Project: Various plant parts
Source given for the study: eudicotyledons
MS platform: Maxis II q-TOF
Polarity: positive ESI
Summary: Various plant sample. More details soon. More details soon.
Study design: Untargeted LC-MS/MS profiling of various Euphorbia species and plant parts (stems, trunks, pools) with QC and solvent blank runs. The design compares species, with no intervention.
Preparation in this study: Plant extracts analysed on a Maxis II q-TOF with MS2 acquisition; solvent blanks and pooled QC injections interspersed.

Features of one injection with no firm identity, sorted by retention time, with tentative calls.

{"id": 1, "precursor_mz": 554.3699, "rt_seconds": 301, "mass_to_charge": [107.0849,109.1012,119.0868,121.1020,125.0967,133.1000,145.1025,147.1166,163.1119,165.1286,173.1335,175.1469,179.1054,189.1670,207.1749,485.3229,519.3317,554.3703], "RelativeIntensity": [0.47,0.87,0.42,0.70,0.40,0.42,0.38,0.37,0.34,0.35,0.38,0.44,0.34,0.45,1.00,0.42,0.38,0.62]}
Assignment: Ion formula probably C30H52NO8+.
Fragment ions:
  107.0849 = C8H11+
  109.1012 = C8H13+
  119.0868 = C9H11+
  125.0967 = C8H13O+
  145.1025 = C11H13+
  163.1119 = C11H15O+
  165.1286 = C11H17O+
  173.1335 = C13H17+
  207.1749 = C14H23O+
  519.3317 = C30H47O7+
  554.3703 = C30H52NO8+ (precursor)

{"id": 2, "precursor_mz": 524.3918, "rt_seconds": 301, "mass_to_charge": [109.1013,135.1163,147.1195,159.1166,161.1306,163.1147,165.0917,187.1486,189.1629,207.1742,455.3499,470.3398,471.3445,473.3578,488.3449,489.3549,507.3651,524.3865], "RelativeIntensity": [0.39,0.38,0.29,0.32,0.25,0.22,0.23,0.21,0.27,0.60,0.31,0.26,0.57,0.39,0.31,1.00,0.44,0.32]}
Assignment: Ion formula probably C30H54NO6+. A better scan would help confirm this.

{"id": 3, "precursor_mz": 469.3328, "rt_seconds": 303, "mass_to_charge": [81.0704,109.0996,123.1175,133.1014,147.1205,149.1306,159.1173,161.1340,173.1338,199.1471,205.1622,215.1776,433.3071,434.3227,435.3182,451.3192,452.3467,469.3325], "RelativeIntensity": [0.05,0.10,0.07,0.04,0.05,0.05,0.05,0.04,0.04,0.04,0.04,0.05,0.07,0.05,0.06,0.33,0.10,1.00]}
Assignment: Composition C30H45O4+; not identified further. A better scan would help confirm this.

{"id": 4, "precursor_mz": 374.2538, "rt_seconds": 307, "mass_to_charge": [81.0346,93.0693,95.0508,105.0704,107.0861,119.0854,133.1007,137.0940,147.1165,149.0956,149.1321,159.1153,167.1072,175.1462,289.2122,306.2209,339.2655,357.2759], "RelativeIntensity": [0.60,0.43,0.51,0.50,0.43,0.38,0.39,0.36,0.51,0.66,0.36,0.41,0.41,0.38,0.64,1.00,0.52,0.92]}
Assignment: Ion formula probably C19H36NO6+. A better scan would help confirm this.

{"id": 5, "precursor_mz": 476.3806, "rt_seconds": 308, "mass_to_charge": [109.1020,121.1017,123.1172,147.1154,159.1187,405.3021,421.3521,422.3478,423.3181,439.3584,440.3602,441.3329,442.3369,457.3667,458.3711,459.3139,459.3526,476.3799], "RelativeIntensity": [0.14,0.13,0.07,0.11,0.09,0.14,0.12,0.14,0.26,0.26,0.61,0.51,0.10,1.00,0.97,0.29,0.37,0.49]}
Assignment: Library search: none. Formula candidates: C26H51N3NaO3+ (64% of fragment height). Losses from the precursor: H2O to 458.3711, 2 H2O to 440.3602, 3 H2O to 422.3478. Low-mass fragments fit 109.1020 C8H13+.

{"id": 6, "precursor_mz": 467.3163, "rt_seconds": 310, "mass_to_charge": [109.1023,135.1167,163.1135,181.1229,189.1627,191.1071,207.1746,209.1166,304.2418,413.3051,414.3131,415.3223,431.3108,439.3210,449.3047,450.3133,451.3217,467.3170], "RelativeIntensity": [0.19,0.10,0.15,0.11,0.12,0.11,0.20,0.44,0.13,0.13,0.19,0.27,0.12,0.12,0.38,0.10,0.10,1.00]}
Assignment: Ion formula probably C30H43O4+.
Structure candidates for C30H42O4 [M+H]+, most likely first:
  Ochraceolide C, C=C1C(=O)OC2CC3(C)CCC4(C)C(CCC5C6(C)CCC(=O)C(C)(C)C6C(=O)CC54C)C3C12 0.15
  not listed 0.85
Fragment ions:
  109.1023 = C8H13+
  181.1229 = C11H17O2+
  191.1071 = C12H15O2+
  207.1746 = C14H23O+
  209.1166 = C12H17O3+
  304.2418 = C20H32O2+•
  413.3051 = C27H41O3+
  414.3131 = C27H42O3+•
  439.3210 = C29H43O3+
  449.3047 = C30H41O3+
  450.3133 = C30H42O3+•
  467.3170 = C30H43O4+ (precursor)

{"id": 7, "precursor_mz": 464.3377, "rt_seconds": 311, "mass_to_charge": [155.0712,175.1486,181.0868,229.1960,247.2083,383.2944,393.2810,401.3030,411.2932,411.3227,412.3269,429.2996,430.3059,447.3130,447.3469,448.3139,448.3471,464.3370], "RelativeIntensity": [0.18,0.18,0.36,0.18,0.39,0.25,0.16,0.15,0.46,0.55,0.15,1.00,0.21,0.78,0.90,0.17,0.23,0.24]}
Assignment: Ion formula probably C27H46NO5+.
Fragment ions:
  155.0712 = C8H11O3+
  181.0868 = C10H13O3+
  229.1960 = C17H25+
  247.2083 = C17H27O+
  383.2944 = C26H39O2+
  393.2810 = C27H37O2+
  411.2932 = C27H39O3+
  429.2996 = C27H41O4+
  447.3130 = C27H43O5+
  464.3370 = C27H46NO5+ (precursor)

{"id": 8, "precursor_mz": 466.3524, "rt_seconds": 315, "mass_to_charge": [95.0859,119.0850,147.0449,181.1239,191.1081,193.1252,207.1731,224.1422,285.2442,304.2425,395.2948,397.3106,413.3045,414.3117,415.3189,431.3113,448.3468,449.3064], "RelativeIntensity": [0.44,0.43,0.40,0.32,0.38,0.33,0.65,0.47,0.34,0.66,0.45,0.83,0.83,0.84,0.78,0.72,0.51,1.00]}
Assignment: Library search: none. No confident formula. Low-mass fragments fit 95.0859 C7H11+.

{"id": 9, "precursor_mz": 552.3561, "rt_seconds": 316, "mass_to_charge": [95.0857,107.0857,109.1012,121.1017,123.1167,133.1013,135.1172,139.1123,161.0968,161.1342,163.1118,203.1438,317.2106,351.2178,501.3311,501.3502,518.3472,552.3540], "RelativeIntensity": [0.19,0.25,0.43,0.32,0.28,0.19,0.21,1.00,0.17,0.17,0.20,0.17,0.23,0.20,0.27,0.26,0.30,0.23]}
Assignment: Ion formula probably C30H50NO8+.
Fragment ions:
  95.0857 = C7H11+
  107.0857 = C8H11+
  109.1012 = C8H13+
  139.1123 = C9H15O+
  161.0968 = C11H13O+
  163.1118 = C11H15O+
  203.1438 = C14H19O+
  317.2106 = C20H29O3+
  351.2178 = C20H31O5+
  501.3311 = C26H47NO8+•
  552.3540 = C30H50NO8+ (precursor)

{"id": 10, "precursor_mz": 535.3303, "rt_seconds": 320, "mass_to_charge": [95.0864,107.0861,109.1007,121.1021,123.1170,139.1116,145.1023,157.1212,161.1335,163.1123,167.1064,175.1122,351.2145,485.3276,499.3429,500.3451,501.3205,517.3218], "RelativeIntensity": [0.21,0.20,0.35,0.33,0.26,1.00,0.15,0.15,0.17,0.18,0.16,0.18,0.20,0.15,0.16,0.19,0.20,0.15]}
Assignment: Ion formula probably C30H47O8+. This ion alone may not settle the call.
Fragment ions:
  95.0864 = C7H11+
  107.0861 = C8H11+
  109.1007 = C8H13+
  139.1116 = C9H15O+
  145.1023 = C11H13+
  163.1123 = C11H15O+
  167.1064 = C10H15O2+
  175.1122 = C12H15O+

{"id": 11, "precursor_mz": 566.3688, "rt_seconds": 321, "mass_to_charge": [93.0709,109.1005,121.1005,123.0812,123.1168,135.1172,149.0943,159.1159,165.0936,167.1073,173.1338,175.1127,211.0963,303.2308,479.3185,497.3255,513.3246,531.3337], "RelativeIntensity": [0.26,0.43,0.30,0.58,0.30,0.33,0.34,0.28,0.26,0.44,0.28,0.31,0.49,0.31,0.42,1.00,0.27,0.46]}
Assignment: Ion formula probably C31H52NO8+.
Fragment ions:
  93.0709 = C7H9+
  123.0812 = C8H11O+
  167.1073 = C10H15O2+
  173.1338 = C13H17+
  175.1127 = C12H15O+
  211.0963 = C11H15O4+
  513.3246 = C31H45O6+
  531.3337 = C31H47O7+

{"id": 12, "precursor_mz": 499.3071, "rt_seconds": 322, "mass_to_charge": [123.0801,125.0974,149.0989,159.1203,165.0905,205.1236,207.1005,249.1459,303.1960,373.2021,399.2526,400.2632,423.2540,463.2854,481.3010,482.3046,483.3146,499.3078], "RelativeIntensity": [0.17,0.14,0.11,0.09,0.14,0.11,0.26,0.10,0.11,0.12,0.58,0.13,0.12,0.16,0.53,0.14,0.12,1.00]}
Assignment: Likely formula C30H42O6 ([M+H]+, ion C30H43O6+).

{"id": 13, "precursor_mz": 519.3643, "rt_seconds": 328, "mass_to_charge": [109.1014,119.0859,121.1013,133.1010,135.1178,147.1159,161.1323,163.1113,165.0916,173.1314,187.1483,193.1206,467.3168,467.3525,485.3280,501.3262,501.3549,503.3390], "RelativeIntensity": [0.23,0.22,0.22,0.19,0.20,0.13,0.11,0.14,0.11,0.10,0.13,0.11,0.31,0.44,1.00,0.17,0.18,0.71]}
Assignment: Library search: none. Formula candidates: C29H52NaO6+ (92% of fragment height). Losses from the precursor: H2O to 501.3549. Low-mass fragments fit 119.0859 C9H11+, 109.1014 C8H13+.

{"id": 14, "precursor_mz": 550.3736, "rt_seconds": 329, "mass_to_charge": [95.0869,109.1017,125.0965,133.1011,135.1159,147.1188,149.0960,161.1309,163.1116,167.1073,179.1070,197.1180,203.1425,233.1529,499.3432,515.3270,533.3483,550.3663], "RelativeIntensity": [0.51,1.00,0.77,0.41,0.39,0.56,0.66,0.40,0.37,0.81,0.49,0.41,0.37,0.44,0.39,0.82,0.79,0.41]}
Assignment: Composition C31H52NO7+; not identified further. A better scan would help confirm this.
Fragment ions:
  95.0869 = C7H11+
  109.1017 = C8H13+
  125.0965 = C8H13O+
  149.0960 = C10H13O+
  163.1116 = C11H15O+
  167.1073 = C10H15O2+
  179.1070 = C11H15O2+
  197.1180 = C11H17O3+
  203.1425 = C14H19O+
  533.3483 = C31H49O7+

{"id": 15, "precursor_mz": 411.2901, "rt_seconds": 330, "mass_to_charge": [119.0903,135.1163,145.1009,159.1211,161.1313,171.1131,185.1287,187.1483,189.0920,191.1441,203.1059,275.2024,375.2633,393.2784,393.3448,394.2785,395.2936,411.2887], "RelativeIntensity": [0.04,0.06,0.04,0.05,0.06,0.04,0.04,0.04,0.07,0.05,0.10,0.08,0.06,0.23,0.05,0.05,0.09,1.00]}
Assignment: Composition C27H39O3+; not identified further.

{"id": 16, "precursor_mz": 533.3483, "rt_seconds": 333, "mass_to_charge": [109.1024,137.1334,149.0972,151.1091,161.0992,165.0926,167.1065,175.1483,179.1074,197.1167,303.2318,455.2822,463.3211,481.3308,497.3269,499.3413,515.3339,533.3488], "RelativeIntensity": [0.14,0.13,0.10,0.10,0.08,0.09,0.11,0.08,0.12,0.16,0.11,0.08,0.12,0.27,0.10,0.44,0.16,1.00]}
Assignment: Composition C31H49O7+; not identified further.
Fragment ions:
  109.1024 = C8H13+
  137.1334 = C10H17+
  149.0972 = C10H13O+
  165.0926 = C10H13O2+
  167.1065 = C10H15O2+
  179.1074 = C11H15O2+
  197.1167 = C11H17O3+
  303.2318 = C20H31O2+
  455.2822 = C28H39O5+
  497.3269 = C31H45O5+
  533.3488 = C31H49O7+ (precursor)

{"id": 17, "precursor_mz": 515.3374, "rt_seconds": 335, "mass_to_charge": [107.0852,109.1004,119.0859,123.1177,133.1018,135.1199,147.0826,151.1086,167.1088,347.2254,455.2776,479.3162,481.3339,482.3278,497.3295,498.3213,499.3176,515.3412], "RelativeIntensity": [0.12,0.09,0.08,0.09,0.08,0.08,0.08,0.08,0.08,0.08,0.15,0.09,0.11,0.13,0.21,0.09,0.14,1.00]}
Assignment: Ion formula probably C31H47O6+.

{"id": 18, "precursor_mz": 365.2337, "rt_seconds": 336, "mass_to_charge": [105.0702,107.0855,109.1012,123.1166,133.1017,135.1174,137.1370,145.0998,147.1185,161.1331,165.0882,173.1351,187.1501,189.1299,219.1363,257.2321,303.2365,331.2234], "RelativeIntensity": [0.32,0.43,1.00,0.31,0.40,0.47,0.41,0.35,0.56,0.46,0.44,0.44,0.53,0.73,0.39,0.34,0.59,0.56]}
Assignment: Composition C21H33O5+; not identified further.

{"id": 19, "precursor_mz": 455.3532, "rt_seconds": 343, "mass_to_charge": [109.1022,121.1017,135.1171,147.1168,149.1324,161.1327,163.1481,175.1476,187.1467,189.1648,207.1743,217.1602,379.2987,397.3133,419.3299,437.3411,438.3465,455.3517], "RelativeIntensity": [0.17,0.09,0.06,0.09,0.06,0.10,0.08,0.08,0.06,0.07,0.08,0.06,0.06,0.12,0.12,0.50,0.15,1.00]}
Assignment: Likely formula C30H46O3 ([M+H]+, ion C30H47O3+).
Fragment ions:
  109.1022 = C8H13+
  189.1648 = C14H21+
  207.1743 = C14H23O+
  217.1602 = C15H21O+
  379.2987 = C27H39O+
  397.3133 = C27H41O2+
  419.3299 = C30H43O+
  437.3411 = C30H45O2+
  455.3517 = C30H47O3+ (precursor)

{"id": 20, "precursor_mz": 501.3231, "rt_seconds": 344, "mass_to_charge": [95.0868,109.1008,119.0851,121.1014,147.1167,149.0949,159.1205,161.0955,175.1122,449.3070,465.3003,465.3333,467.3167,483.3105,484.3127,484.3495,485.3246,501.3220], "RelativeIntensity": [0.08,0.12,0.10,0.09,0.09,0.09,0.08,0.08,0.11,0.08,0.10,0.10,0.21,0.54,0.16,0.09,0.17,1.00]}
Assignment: Ion formula probably C30H45O6+.

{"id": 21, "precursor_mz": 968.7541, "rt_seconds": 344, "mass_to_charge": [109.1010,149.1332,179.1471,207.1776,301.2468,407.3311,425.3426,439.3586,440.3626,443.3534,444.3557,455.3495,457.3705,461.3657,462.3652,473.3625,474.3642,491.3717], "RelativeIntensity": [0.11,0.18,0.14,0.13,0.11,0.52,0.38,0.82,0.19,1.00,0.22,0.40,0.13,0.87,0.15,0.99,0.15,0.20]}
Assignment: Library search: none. No confident formula. Low-mass fragments fit 109.1010 C8H13+.

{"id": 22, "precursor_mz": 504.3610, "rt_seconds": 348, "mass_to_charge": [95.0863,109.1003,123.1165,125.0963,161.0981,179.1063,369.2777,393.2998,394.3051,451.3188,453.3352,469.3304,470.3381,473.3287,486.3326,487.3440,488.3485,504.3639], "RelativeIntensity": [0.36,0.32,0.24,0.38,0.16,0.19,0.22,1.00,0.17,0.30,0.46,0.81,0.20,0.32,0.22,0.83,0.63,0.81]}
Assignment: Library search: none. No confident formula. Low-mass fragments fit 95.0863 C7H11+.

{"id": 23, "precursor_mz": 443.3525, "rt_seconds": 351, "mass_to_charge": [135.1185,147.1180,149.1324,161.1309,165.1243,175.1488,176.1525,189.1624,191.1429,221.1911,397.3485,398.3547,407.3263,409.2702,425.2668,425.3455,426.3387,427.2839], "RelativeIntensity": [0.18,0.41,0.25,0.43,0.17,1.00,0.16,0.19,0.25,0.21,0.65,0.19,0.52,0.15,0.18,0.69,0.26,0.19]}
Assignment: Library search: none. Formula candidates: C29H47O3+ (52% of fragment height). If C29H47O3+: main product ions: 425.3455 C29H45O2+, 397.3485 C28H45O+, 221.1911 C15H25O+, 191.1429 C13H19O+. Losses from the precursor: CH2O2 to 397.3485.

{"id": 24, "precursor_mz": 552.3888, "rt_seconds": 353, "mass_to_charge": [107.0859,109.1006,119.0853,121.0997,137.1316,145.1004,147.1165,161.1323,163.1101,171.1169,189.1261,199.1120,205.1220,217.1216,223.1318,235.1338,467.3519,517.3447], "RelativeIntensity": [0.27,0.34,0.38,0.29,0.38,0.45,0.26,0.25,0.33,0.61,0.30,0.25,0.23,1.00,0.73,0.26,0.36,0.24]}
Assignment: Likely formula C31H50O7 ([M+NH4]+, ion C31H54NO7+).

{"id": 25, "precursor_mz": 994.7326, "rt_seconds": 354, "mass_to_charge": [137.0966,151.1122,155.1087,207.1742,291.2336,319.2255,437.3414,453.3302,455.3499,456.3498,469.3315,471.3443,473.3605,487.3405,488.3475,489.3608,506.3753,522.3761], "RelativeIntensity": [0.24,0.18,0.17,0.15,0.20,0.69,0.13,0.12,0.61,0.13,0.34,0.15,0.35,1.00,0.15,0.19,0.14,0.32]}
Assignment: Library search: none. No confident formula.
